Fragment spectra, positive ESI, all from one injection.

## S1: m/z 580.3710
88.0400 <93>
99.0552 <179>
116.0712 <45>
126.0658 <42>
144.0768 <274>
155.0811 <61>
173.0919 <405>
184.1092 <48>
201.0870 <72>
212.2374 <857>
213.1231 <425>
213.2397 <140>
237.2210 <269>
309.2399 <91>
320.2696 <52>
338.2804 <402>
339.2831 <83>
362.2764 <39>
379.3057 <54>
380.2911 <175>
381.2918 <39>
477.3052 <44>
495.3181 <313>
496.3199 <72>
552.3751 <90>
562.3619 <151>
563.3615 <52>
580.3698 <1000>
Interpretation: Tentative formulas, best first: C29H50N5O7+ (75% of fragment height). Neutral losses: CO to 552.3751. By mass alone: 173.0919 C7H13N2O3+, 155.0811 C7H11N2O2+, 144.0768 C5H10N3O2+, 99.0552 C4H7N2O+. RT 699 s.

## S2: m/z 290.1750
83.0851 <54> C6H11+
92.0495 <45> C6H6N+
120.0445 <1000> C7H6NO+
121.0474 <73>
135.1160 <37>
138.0552 <202> C7H8NO2+
174.0874 <42>
231.0798 <42>
288.2224 <441>
Interpretation: Best ion formula, uncertain: C17H24NO3+. RT 703 s.

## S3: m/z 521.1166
120.0443 <43> C7H6NO+
188.0341 <355> C10H6NO3+
189.0380 <35>
206.0446 <48> C10H8NO4+
272.0525 <141> C18H10NS+
273.0560 <30>
300.0477 <123> C19H10NOS+
317.0503 <101> C19H11NO2S+•
318.0581 <139> C19H12NO2S+
319.0659 <302> C19H13NO2S+•
320.0697 <58>
334.0895 <1000> C20H16NO2S+
335.0928 <198>
336.0910 <43>
360.0689 <133> C21H14NO3S+
361.0722 <37>
378.0795 <94> C21H16NO4S+
521.1158 <738> precursor
Interpretation: Best ion formula, uncertain: C30H21N2O5S+. RT 724 s.

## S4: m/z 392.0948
261.0613 <92>
272.0526 <1000> C18H10NS+
273.0551 <237>
300.0475 <306> C19H10NOS+ loss of C3H8O3
301.0529 <52>
317.0511 <417> C19H11NO2S+•
318.0548 <71>
360.0695 <249> C21H14NO3S+ loss of CH4O
378.0801 <160> C21H16NO4S+ loss of CH2
379.0839 <41>
392.0956 <907> precursor
Interpretation: Best ion formula, uncertain: C22H18NO4S+. RT 725 s.
Ranked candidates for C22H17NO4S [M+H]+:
- COC(=O)C(C(=O)OC)c1cc2ccccc2cc1-c1nc2ccccc2s1: 9%
- dimethyl 1-dibenzothiophen-3-ylazepine-2,3-dicarboxylate, COC(=O)C1=C(C(=O)OC)N(c2ccc3c(c2)sc2ccccc23)C=CC=C1: 8%
- other: 83%

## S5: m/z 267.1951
83.0857 <60> C6H11+
85.0285 <59> C4H5O2+
97.1013 <56> C7H13+
159.0687 <39>
167.1429 <1000> C11H19O+
168.1459 <113>
267.1955 <152> precursor
Interpretation: Ion C16H27O3+, likely [M+H]+ of C16H26O3; structure open. RT 727 s.

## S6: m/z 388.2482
81.0705 <32>
97.0649 <205> C6H9O+
99.0454 <36>
113.0597 <146> C6H9O2+
125.0597 <1000> C7H9O2+
126.0630 <64>
163.1493 <32>
223.1693 <884> C14H23O2+
224.1726 <122>
Interpretation: Best ion formula, uncertain: C23H34NO4+. RT 730 s.

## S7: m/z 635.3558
329.1721 <1000> C18H26NaO4+
330.1761 <173>
347.1830 <124> C18H28NaO5+
Interpretation: Best ion formula, uncertain: C36H52NaO8+. RT 730 s.

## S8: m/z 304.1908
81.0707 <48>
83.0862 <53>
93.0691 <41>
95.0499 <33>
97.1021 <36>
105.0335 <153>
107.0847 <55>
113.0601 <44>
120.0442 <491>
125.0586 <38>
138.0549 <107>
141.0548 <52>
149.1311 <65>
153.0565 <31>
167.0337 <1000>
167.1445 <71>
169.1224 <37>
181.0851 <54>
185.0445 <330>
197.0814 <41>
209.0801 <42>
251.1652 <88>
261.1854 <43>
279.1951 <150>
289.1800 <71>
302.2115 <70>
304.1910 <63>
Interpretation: By mass alone: 141.0548 C7H9O3+, 138.0549 C7H8NO2+. RT 734 s.

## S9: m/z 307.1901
111.0077 <37>
113.0594 <37>
125.0597 <40> C7H9O2+
139.0386 <38>
141.0543 <73> C7H9O3+
167.0335 <1000> C8H7O4+
167.1431 <41> C11H19O+
168.0369 <76>
181.0861 <52> C10H13O3+
185.0444 <325>
197.0812 <39>
209.0812 <40>
251.1646 <111> C15H23O3+ loss of C3H4O
261.1845 <48> C17H25O2+ loss of CH2O2
279.1949 <105> C17H27O3+ loss of CO
289.1787 <74> C18H25O3+ loss of H2O
307.1897 <873> precursor
Interpretation: Ion C18H27O4+, likely [M+H]+ of C18H26O4; structure open. RT 741 s.
Ranked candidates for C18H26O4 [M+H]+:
- 1-(2-hydroxy-5-propanoylfuran-3-yl)-2-methyldec-2-en-1-one, CCCCCCCC=C(C)C(=O)c1cc(C(=O)CC)oc1O: 20%
- Iso-malleicyprol, CCCCCCCC=C(C)C(=O)c1cc(C2(O)CC2)oc1O: 17%
- other: 63%

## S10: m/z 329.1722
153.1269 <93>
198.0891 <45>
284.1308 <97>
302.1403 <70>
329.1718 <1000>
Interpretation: The ion is C18H26NaO4+. This ion alone may not settle the call. RT 745 s.

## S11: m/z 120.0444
65.0382 <71> C5H5+ loss of C2HNO
92.0494 <624> C6H6N+ loss of CO
93.0525 <55>
120.0443 <1000> precursor
Interpretation: [M+H-H2O]+ of C7H7NO2; probably 2-Aminobenzoic acid, Nc1ccccc1C(=O)O or a near isomer. RT 746 s.
Ranked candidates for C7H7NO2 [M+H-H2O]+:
- 2-Aminobenzoic acid, Nc1ccccc1C(=O)O: 47%
- other: 53%

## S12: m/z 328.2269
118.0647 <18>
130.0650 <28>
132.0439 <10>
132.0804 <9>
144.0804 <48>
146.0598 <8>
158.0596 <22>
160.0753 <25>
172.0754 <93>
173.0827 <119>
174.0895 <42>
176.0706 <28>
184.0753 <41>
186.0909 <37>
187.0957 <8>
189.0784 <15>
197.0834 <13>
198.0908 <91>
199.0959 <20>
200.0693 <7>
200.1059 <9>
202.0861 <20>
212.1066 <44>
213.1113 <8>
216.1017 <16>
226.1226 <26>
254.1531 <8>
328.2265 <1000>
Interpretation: By mass alone: 160.0753 C10H10NO+, 158.0596 C10H8NO+, 144.0804 C10H10N+, 132.0804 C9H10N+, 132.0439 C8H6NO+, 130.0650 C9H8N+, 118.0647 C8H8N+. Possible markers: 130.0650 (indole methylene). RT 747 s.

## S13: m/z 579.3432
69.0700 <60> C5H9+
83.0857 <89> C6H11+
92.0497 <49> C6H6N+
120.0445 <1000> C7H6NO+
121.0479 <168>
135.1172 <33>
153.1278 <428> C10H17O+
154.1309 <65>
290.1760 <451>
291.1794 <83>
Interpretation: Best ion formula, uncertain: C34H47N2O6+. RT 747 s.

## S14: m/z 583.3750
120.0442 <1000> C7H6NO+
121.0472 <67>
138.0547 <219> C7H8NO2+
292.1906 <302> C17H26NO3+
293.1945 <57>
Interpretation: Best ion formula, uncertain: C34H51N2O6+. RT 755 s.
Ranked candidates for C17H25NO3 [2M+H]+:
- 2-(decanoylamino)benzoic acid, CCCCCCCCCC(=O)Nc1ccccc1C(=O)O: 30%
- decanoyl 2-aminobenzoate, CCCCCCCCCC(=O)OC(=O)c1ccccc1N: 6%
- other: 64%

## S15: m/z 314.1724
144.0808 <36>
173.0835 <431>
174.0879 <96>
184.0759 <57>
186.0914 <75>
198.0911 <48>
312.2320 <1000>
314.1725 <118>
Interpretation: The ion is C17H25NNaO3+. This scan alone may not settle the call. Much of the strong signal is not assigned to this ion. RT 756 s.

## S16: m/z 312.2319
144.0806 <38> C10H10N+
172.0758 <24> C11H10NO+
173.0836 <367> C11H11NO+•
174.0881 <74>
184.0757 <53> C12H10NO+
186.0912 <66> C12H12NO+
187.0979 <28>
198.0913 <47> C13H12NO+
199.0978 <19>
200.1065 <26> C13H14NO+
212.1072 <18> C14H14NO+
312.2326 <1000> precursor
Interpretation: Tentatively CCCCCCCCC=CCc1[nH]c2ccccc2c(=O)c1C or a related isomer (C21H29NO, [M+H]+). RT 757 s.
Ranked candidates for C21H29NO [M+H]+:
- CCCCCCCCC=CCc1[nH]c2ccccc2c(=O)c1C: 56%
- CCCCCCCC=CCCc1cc(=O)c2ccccc2n1C (in silico): 4%
- other: 40%

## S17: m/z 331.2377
94.0653 <43> C6H8N+
121.0759 <336> C7H9N2+
122.0833 <171> C7H10N2+•
145.0760 <49> C9H9N2+
146.0833 <52>
149.0706 <1000> C8H9N2O+
150.0742 <116>
163.0864 <54> C9H11N2O+
164.0939 <309> C9H12N2O+•
165.0979 <36>
167.1432 <49> C11H19O+
329.1701 <45>
331.2370 <883> precursor
Interpretation: Best ion formula, uncertain: C20H31N2O2+. RT 775 s.

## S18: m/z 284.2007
144.0804 <61> C10H10N+
145.0858 <21>
172.0750 <34> C11H10NO+
173.0833 <551> C11H11NO+•
174.0879 <90>
184.0753 <91> C12H10NO+
186.0910 <72> C12H12NO+ loss of C7H14
187.0977 <34>
198.0913 <80> C13H12NO+ loss of C6H14
199.0979 <31>
200.1064 <26> C13H14NO+ loss of C6H12
212.1062 <35> C14H14NO+ loss of C5H12
282.1854 <32>
284.2006 <1000> precursor
Interpretation: Tentatively 3-methyl-2-[(E)-non-2-enyl]-1H-quinolin-4-one, CCCCCCC=CCc1[nH]c2ccccc2c(=O)c1C (C19H25NO, [M+H]+). RT 780 s.
Ranked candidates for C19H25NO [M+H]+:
- 3-methyl-2-[(E)-non-2-enyl]-1H-quinolin-4-one, CCCCCCC=CCc1[nH]c2ccccc2c(=O)c1C: 62%
- 2-methyl-3-[(Z)-non-2-enyl]-1H-quinolin-4-one, CCCCCCC=CCc1c(C)[nH]c2ccccc2c1=O: 6%
- other: 32%

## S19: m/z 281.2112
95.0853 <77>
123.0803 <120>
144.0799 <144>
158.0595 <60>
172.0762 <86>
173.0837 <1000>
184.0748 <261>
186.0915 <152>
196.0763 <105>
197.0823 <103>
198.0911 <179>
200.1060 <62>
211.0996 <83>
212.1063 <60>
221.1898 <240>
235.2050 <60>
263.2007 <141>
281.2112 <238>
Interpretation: Neutral losses: H2O to 263.2007, C2H4O2 to 221.1898. By mass alone: 123.0803 C8H11O+, 95.0853 C7H11+. RT 780 s.

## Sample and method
Sample origin: Burkholderia
Mass spectrometer: impact
Strain: Burkholderia multivorans CF-1
Medium: LB
Extract: ethyl acetate
Time: 48 h
Project: Burkholderia trimethoprim LB
Keywords: Burkholderia, Trimethoprim
Accession: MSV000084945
